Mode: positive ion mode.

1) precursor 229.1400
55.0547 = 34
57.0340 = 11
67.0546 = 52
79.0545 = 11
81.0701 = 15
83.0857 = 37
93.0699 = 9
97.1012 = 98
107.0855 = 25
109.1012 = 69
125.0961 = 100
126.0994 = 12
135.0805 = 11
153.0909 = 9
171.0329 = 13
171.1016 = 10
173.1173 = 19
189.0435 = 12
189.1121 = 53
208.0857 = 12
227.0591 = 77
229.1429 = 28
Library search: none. No confident formula. tR 165 s.

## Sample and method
Organism: Homo sapiens
Acquired on: Q Exactive
Study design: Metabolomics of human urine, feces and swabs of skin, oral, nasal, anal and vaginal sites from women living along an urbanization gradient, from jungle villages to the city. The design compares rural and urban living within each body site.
Sample metadata: extract: ethanol-water (9:1); material: anal region; clinical group: healthy; method: C18 positive ESI, Q Exactive
Title: Amerindians UrbanizationGradient
Tags: feces, urine, skin, urban
